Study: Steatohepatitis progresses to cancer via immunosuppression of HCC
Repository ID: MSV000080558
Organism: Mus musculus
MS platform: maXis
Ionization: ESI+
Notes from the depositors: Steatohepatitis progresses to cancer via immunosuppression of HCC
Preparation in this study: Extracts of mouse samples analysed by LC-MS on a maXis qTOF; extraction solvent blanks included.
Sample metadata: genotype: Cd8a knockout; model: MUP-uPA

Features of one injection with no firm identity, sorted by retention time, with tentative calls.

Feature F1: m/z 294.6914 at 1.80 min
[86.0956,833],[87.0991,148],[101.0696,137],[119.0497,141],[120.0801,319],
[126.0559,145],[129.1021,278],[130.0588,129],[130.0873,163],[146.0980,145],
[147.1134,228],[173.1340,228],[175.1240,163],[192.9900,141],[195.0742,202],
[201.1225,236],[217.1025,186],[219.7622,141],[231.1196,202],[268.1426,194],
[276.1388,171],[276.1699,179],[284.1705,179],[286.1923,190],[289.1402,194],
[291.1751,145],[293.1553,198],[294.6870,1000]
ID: Fragments with one fitting formula: 86.0956 C5H12N+. Often a marker: 86.0956 (leucine or isoleucine immonium); isomers are possible. No formula scored well. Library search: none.

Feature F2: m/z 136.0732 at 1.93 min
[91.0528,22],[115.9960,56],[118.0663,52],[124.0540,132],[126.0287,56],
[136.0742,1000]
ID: Tentative composition C6H11NNaO+. Another ion of the same compound would help confirm this.

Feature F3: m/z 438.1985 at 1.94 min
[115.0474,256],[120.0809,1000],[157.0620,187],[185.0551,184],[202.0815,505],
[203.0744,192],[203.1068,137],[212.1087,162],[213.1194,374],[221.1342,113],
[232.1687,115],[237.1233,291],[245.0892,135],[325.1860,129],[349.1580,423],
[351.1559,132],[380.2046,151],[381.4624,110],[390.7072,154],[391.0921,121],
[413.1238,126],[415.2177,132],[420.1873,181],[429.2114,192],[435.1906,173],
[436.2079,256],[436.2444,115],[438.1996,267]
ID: Tentative composition C19H28N5O7+.
Assigned peaks: m/z 120.0809 C8H10N+; m/z 157.0620 C6H9N2O3+; m/z 185.0551 C7H9N2O4+; m/z 202.0815 C7H12N3O4+; m/z 203.0744 C15H9N+•; m/z 203.1068 C13H15O2+; m/z 212.1087 C14H14NO+; m/z 213.1194 C5H17N4O5+; m/z 237.1233 C12H17N2O3+; m/z 245.0892 C8H13N4O5+; m/z 325.1860 C15H25N4O4+; m/z 349.1580 C12H23N5O7+•; m/z 351.1559 C17H23N2O6+; m/z 380.2046 C18H28N4O5+•; m/z 420.1873 C19H26N5O6+; m/z 438.1996 C19H28N5O7+ precursor
Candidates for C19H27N5O7 [M+H]+, with the chance of each: CC(NC(=O)C(Cc1ccccc1)NC(=O)C(CC(N)=O)NC(=O)C(N)CO)C(=O)O (in silico) (8%); CC(OCNC(=O)CNC(=O)C(Cc1ccccc1)NC(=O)CNC(=O)CN)C(=O)O (5%); something else (87%)
